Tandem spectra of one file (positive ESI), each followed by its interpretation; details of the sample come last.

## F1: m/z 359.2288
86.097(97.4) C5H12N+; 110.072(36.8) C5H8N3+; 120.081(52.6); 132.102(26.2) C6H14NO2+; 138.091(28.9) C8H12NO+; 141.102(84.1) C7H13N2O+; 155.118(96.8) C8H15N2O+; 166.086(25.5) C9H12NO2+; 183.113(67.0) C9H15N2O2+; 200.140(100.0) C9H18N3O2+
Which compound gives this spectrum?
[M+H]+ of C16H30N4O5; a weak lead is Asn-Ile-Leu, CCC(C)C(NC(=O)C(N)CC(N)=O)C(=O)NC(CC(C)C)C(=O)O or something close to it. Estimated probability 0.52. It comes off at 3.0 min.

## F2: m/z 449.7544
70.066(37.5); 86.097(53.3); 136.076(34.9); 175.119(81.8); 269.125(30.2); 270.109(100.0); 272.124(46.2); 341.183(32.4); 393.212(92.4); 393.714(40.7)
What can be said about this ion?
Fragments with one fitting formula: 86.097 C5H12N+, 70.066 C4H8N+. Commonly read as 86.097 (leucine or isoleucine immonium), 70.066 (proline immonium), though other structures fit. It comes off at 3.1 min.

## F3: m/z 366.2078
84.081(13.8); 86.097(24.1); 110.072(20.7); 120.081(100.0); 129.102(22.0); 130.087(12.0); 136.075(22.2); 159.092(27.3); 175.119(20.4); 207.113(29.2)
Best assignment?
Fragments with one fitting formula: 86.097 C5H12N+, 84.081 C5H10N+. Commonly read as 86.097 (leucine or isoleucine immonium), though other structures fit. Ranked ion formulas (unconfirmed): C15H32N3O5S+ (97% of fragment height). It comes off at 3.3 min.

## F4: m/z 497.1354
130.050(100.0) C5H8NO3+; 142.032(8.7) C6H8NOS+; 148.039(69.7) C8H6NO2+; 162.022(10.8) C5H8NO3S+; 172.060(39.8) C7H10NO4+; 179.049(17.7); 189.032(13.3); 229.064(10.4); 247.074(27.2); 275.069(31.9)
What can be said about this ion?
C20H25N4O9S+; most likely C20H24N4O9S as [M+H]+. No structure assigned. Estimated probability 0.80. It comes off at 3.0 min.
Chance of each structure for C20H24N4O9S [M+H]+: CC(=O)NC(CCC(=O)NC(CSC(=O)c1ccccc1NC=O)C(=O)NCC(=O)O)C(=O)O (in silico) 10%; other 90%

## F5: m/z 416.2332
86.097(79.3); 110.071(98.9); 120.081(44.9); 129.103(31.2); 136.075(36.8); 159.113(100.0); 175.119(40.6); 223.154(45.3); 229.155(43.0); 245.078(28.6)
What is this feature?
Ion formula probably C20H34NO8+. This scan alone may not settle the call. It comes off at 3.2 min.

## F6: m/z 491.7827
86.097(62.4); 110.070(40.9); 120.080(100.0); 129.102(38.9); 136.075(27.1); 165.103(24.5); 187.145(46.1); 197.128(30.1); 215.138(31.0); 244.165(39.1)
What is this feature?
Fragments with one fitting formula: 86.097 C5H12N+. Commonly read as 86.097 (leucine or isoleucine immonium), though other structures fit. It comes off at 3.0 min.

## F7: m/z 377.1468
86.098(9.1) C5H12N+; 110.072(10.2) C5H8N3+; 120.080(16.7); 136.076(6.8) C8H10NO+; 172.087(24.7) C10H10N3+; 200.082(7.3) C11H10N3O+; 216.077(13.8) C11H10N3O2+; 243.087(100.0); 244.091(14.0); 377.146(30.3) precursor
What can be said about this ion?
[M+H]+ of C17H20N4O6, probably Riboflavin, Cc1cc2nc3c(=O)[nH]c(=O)nc-3n(CC(O)C(O)C(O)CO)c2cc1C. Estimated probability 0.88. It comes off at 2.8 min.
Chance of each structure for C17H20N4O6 [M+H]+: Riboflavin, Cc1cc2nc3c(=O)[nH]c(=O)nc-3n(CC(O)C(O)C(O)CO)c2cc1C 88%; other 12%

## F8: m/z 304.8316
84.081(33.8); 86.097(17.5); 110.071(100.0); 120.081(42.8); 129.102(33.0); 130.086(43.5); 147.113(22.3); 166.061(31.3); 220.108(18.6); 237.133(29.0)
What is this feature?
Fragments with one fitting formula: 86.097 C5H12N+, 84.081 C5H10N+. Commonly read as 86.097 (leucine or isoleucine immonium), 84.081 (lysine or pipecolate immonium), though other structures fit. It comes off at 2.8 min.

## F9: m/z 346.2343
86.097(45.9) C5H12N+; 110.071(15.8) C5H8N3+; 120.081(13.1); 132.101(13.4) C6H14NO2+; 142.123(23.5) C8H16NO+; 143.119(8.3) C7H15N2O+; 159.091(8.7) C10H11N2+; 187.144(100.0) C9H19N2O2+; 215.139(8.4) C10H19N2O3+; 233.149(16.6) C10H21N2O4+
Annotation?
[M+H]+ of C16H31N3O5; a weak lead is Thr-Leu-Ile, CCC(C)C(NC(=O)C(CC(C)C)NC(=O)C(N)C(C)O)C(=O)O or something close to it. Estimated probability 0.50. It comes off at 3.1 min.
Chance of each structure for C16H31N3O5 [M+H]+: Thr-Ile-Leu, CCC(C)C(NC(=O)C(N)C(C)O)C(=O)NC(CC(C)C)C(=O)O 10%; Thr-Ile-Ile, CCC(C)C(NC(=O)C(NC(=O)C(N)C(C)O)C(C)CC)C(=O)O 8%; Thr-Leu-Ile, CCC(C)C(NC(=O)C(CC(C)C)NC(=O)C(N)C(C)O)C(=O)O 5%; Thr-Leu-Leu, CC(C)CC(NC(=O)C(CC(C)C)NC(=O)C(N)C(C)O)C(=O)O 4%; other 73%

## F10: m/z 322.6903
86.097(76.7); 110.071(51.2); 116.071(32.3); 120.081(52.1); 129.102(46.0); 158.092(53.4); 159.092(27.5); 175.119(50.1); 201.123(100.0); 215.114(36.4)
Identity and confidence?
Fragments with one fitting formula: 116.071 C5H10NO2+, 86.097 C5H12N+. Commonly read as 86.097 (leucine or isoleucine immonium), though other structures fit. It comes off at 2.9 min.

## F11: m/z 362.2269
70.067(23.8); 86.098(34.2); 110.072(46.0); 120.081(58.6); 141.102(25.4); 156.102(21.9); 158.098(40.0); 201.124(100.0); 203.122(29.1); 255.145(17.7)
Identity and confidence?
Fragments with one fitting formula: 86.098 C5H12N+. Commonly read as 86.098 (leucine or isoleucine immonium), though other structures fit. It comes off at 3.2 min.

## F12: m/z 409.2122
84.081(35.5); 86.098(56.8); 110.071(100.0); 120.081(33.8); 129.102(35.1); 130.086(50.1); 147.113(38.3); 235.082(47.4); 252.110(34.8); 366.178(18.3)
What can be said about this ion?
Fragments with one fitting formula: 86.098 C5H12N+, 84.081 C5H10N+. Commonly read as 86.098 (leucine or isoleucine immonium), 84.081 (lysine or pipecolate immonium), though other structures fit. It comes off at 3.3 min.

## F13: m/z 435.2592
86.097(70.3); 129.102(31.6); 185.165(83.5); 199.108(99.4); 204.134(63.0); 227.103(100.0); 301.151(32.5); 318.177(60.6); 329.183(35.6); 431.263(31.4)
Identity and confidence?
Fragments with one fitting formula: 86.097 C5H12N+. Commonly read as 86.097 (leucine or isoleucine immonium), though other structures fit. It comes off at 3.1 min.

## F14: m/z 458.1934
86.097(6.9) C5H12N+; 120.081(11.2); 136.076(100.0) C8H10NO+; 137.079(8.5); 166.086(17.3) C9H12NO2+; 201.123(5.2) C9H17N2O3+; 215.139(9.4) C10H19N2O3+; 231.113(8.0) C13H15N2O2+; 265.118(21.6) C13H17N2O4+; 277.119(14.4) C14H17N2O4+
What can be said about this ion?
[M+H]+ of C23H27N3O7; a weak lead is Tyr-Glu-Phe, NC(Cc1ccc(O)cc1)C(=O)NC(CCC(=O)O)C(=O)NC(Cc1ccccc1)C(=O)O or something close to it. Estimated probability 0.63. It comes off at 3.1 min.
Chance of each structure for C23H27N3O7 [M+H]+: Tyr-Glu-Phe, NC(Cc1ccc(O)cc1)C(=O)NC(CCC(=O)O)C(=O)NC(Cc1ccccc1)C(=O)O 63%; Tyr-Phe-Glu, NC(Cc1ccc(O)cc1)C(=O)NC(Cc1ccccc1)C(=O)NC(CCC(=O)O)C(=O)O 4%; other 33%

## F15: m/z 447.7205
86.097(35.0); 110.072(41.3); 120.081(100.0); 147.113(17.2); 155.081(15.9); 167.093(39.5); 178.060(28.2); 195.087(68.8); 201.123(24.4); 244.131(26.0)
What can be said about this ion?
Fragments with one fitting formula: 86.097 C5H12N+. Commonly read as 86.097 (leucine or isoleucine immonium), though other structures fit. It comes off at 3.2 min.

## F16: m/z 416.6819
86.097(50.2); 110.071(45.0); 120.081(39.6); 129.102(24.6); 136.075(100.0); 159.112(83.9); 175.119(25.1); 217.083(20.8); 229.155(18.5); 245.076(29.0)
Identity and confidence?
Fragments with one fitting formula: 86.097 C5H12N+. Commonly read as 86.097 (leucine or isoleucine immonium), though other structures fit. It comes off at 3.1 min.

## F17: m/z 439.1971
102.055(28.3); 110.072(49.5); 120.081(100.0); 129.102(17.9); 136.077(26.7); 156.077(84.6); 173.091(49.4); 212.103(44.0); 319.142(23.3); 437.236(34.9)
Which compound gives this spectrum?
Fragments with one fitting formula: 102.055 C4H8NO2+. It comes off at 3.0 min.

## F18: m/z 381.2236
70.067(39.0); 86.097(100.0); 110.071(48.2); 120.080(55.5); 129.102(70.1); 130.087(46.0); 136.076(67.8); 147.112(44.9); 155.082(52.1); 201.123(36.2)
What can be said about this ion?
Fragments with one fitting formula: 147.112 C6H15N2O2+, 86.097 C5H12N+. Commonly read as 86.097 (leucine or isoleucine immonium), though other structures fit. It comes off at 2.8 min.

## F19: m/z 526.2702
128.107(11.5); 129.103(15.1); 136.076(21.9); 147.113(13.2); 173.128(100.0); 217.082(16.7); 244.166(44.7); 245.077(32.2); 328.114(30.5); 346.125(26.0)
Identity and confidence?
Unassigned. It comes off at 2.9 min.

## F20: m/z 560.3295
86.096(77.0) C5H12N+; 136.076(45.3) C8H10NO+; 185.166(100.0) C10H21N2O+; 187.144(54.1) C9H19N2O2+; 204.135(59.0) C8H18N3O3+; 213.160(69.1) C11H21N2O2+; 215.140(76.3) C10H19N2O3+; 243.134(57.2) C11H19N2O4+; 279.135(43.1) C14H19N2O4+; 342.202(49.5)
Identity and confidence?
C25H46N5O9+; most likely C25H45N5O9 as [M+H]+. No structure assigned. This scan alone may not settle the call. Estimated probability 0.71. It comes off at 3.0 min.

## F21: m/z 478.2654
70.067(38.9) C4H8N+; 86.097(60.7) C5H12N+; 110.072(37.9) C5H8N3+; 120.081(34.4); 143.118(100.0) C7H15N2O+; 175.119(77.4) C6H15N4O2+; 270.109(92.9); 272.123(32.5); 341.183(31.1); 393.212(78.4)
Identity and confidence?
Ion formula probably C21H37N5NaO6+. This ion alone may not settle the call. Estimated probability 0.60. It comes off at 3.3 min.

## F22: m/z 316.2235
86.097(100.0) C5H12N+; 110.072(66.7) C5H8N3+; 120.081(60.8); 129.102(32.4) C6H13N2O+; 132.081(21.6) C9H10N+; 146.060(22.0) C9H8NO+; 157.133(52.0) C8H17N2O+; 159.091(25.3) C10H11N2+; 170.061(19.4) C11H8NO+; 188.071(71.5)
What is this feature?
C15H30N3O4+; most likely C15H29N3O4 as [M+H]+. No structure assigned. Estimated probability 0.90. It comes off at 3.1 min.
Chance of each structure for C15H29N3O4 [M+H]+: Leu-Ala-Leu, CC(C)CC(N)C(=O)NC(C)C(=O)NC(CC(C)C)C(=O)O 13%; Leu-Ala-Ile, CCC(C)C(NC(=O)C(C)NC(=O)C(N)CC(C)C)C(=O)O 4%; Ile-Ala-Leu, CCC(C)C(N)C(=O)NC(C)C(=O)NC(CC(C)C)C(=O)O 4%; Ile-Ala-Ile, CCC(C)C(N)C(=O)NC(C)C(=O)NC(C(=O)O)C(C)CC 3%; other 76%

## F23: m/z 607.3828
169.133(31.0) C9H17N2O+; 197.128(78.1) C10H17N2O2+; 198.132(9.6); 213.123(100.0) C10H17N2O3+; 214.126(12.9); 296.197(93.7) C15H26N3O3+; 297.200(17.0); 367.271(13.4); 395.266(33.6); 396.269(8.0)
What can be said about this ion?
[M+H]+ of C30H50N6O7; a weak lead is CC(C)C(NC(=O)C1CCCN1)C(=O)NC(C(=O)NC(C(=O)N1CCCC1C(=O)N1CCCC1C(=O)O)C(C)C)C(C)C or something close to it. Estimated probability 0.65. It comes off at 3.2 min.
Chance of each structure for C30H50N6O7 [M+H]+: CC(C)C(NC(=O)C1CCCN1)C(=O)NC(C(=O)NC(C(=O)N1CCCC1C(=O)N1CCCC1C(=O)O)C(C)C)C(C)C 65%; CC(C)C(N)C(=O)N1CCCC1C(=O)NC(C(=O)NC(C(=O)N1CCCC1C(=O)N1CCCC1C(=O)O)C(C)C)C(C)C (in silico) 4%; other 31%

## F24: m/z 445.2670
86.097(100.0) C5H12N+; 136.076(32.2) C8H10NO+; 159.091(35.7) C10H11N2+; 187.108(92.4) C8H15N2O3+; 199.181(27.1) C11H23N2O+; 201.123(56.5) C9H17N2O3+; 215.139(49.9) C10H19N2O3+; 217.155(27.9) C10H21N2O3+; 229.118(68.6) C10H17N2O4+; 243.134(28.9) C11H19N2O4+
What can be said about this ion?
C20H37N4O7+; most likely C20H36N4O7 as [M+H]+. No structure assigned. Estimated probability 0.82. It comes off at 3.0 min.

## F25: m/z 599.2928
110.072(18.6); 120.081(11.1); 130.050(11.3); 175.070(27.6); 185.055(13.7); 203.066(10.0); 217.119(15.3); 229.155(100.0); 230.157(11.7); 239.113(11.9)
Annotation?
Not annotated. It comes off at 3.3 min.

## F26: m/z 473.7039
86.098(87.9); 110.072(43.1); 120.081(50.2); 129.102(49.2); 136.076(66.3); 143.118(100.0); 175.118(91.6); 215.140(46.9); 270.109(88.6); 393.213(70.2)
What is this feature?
Fragments with one fitting formula: 86.098 C5H12N+. Commonly read as 86.098 (leucine or isoleucine immonium), though other structures fit. It comes off at 3.3 min.

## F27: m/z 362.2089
86.097(31.8) C5H12N+; 110.071(30.0) C5H8N3+; 120.081(100.0); 129.102(19.9) C6H13N2O+; 141.102(27.3) C7H13N2O+; 155.118(22.5) C8H15N2O+; 201.124(47.4) C9H17N2O3+; 215.139(60.4) C10H19N2O3+; 217.137(18.1); 263.140(20.2) C14H19N2O3+
Annotation?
Ion formula probably C19H28N3O4+. The call may need more than this one scan. Estimated probability 0.54. It comes off at 3.1 min.
Chance of each structure for C19H27N3O4 [M+H]+: Phe-Pro-Val, CC(C)C(NC(=O)C1CCCN1C(=O)C(N)Cc1ccccc1)C(=O)O 27%; other 73%

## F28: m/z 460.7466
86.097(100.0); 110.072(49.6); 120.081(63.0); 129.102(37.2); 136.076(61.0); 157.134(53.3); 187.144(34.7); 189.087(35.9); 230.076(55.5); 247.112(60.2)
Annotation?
Fragments with one fitting formula: 86.097 C5H12N+. Commonly read as 86.097 (leucine or isoleucine immonium), though other structures fit. It comes off at 3.2 min.

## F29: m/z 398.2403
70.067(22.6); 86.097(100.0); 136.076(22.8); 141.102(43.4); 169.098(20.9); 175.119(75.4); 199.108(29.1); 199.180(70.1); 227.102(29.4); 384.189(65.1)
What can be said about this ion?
Fragments with one fitting formula: 86.097 C5H12N+. Commonly read as 86.097 (leucine or isoleucine immonium), though other structures fit. It comes off at 2.9 min.

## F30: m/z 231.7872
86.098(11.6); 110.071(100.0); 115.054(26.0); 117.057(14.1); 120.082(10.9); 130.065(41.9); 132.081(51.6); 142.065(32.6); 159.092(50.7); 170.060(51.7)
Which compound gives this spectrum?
No confident match or formula. It comes off at 2.9 min.

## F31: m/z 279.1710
84.082(9.2) C5H10N+; 86.096(13.3) C5H12N+; 103.054(10.1) C8H7+; 110.071(28.9); 120.081(100.0); 121.085(6.1); 129.103(12.4) C6H13N2O+; 130.086(5.4) C6H12NO2+; 136.078(5.4); 175.121(7.2)
Identity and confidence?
[M+H]+ of C15H22N2O3; a weak lead is H-Leu-Phe-OH, CC(C)CC(N)C(=O)NC(Cc1ccccc1)C(=O)O or something close to it. Estimated probability 0.68. It comes off at 2.9 min.
Chance of each structure for C15H22N2O3 [M+H]+: H-Leu-Phe-OH, CC(C)CC(N)C(=O)NC(Cc1ccccc1)C(=O)O 26%; H-Ile-Phe, CCC(C)C(N)C(=O)NC(Cc1ccccc1)C(=O)O 9%; other 65%

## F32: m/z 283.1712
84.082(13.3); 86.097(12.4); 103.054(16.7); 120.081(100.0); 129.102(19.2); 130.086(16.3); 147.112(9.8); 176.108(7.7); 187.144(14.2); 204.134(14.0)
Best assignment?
Fragments with one fitting formula: 147.112 C6H15N2O2+, 103.054 C8H7+, 86.097 C5H12N+, 84.082 C5H10N+. It comes off at 3.0 min.

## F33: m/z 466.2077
102.056(10.7) C4H8NO2+; 120.081(32.3); 129.102(17.9) C6H13N2O+; 136.075(100.0) C8H10NO+; 137.080(10.1); 147.113(13.8) C6H15N2O2+; 249.122(18.8); 263.140(24.7); 265.119(11.7); 363.187(13.1)
Which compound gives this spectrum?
Ion formula probably C19H33N5NaO5S+. This ion alone may not settle the call. Estimated probability 0.83. It comes off at 2.9 min.

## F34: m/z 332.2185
86.097(38.9) C5H12N+; 110.071(14.2) C5H8N3+; 120.081(7.7); 128.107(12.1) C7H14NO+; 132.102(4.5) C6H14NO2+; 136.076(4.4) C8H10NO+; 173.128(100.0) C8H17N2O2+; 174.131(7.4); 201.124(4.5) C9H17N2O3+; 239.114(9.7)
What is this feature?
[M+H]+ of C15H29N3O5; a weak lead is Ser-Ile-Leu, CCC(C)C(NC(=O)C(N)CO)C(=O)NC(CC(C)C)C(=O)O or something close to it. Estimated probability 0.51. It comes off at 3.1 min.
Chance of each structure for C15H29N3O5 [M+H]+: Ser-Ile-Ile, CCC(C)C(NC(=O)C(NC(=O)C(N)CO)C(C)CC)C(=O)O 16%; Ser-Ile-Leu, CCC(C)C(NC(=O)C(N)CO)C(=O)NC(CC(C)C)C(=O)O 10%; Ser-Leu-Leu, CC(C)CC(NC(=O)C(CC(C)C)NC(=O)C(N)CO)C(=O)O 4%; Ser-Leu-Ile, CCC(C)C(NC(=O)C(CC(C)C)NC(=O)C(N)CO)C(=O)O 4%; other 66%

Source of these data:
Organism or sample type: Mus musculus
Instrument: impact
Study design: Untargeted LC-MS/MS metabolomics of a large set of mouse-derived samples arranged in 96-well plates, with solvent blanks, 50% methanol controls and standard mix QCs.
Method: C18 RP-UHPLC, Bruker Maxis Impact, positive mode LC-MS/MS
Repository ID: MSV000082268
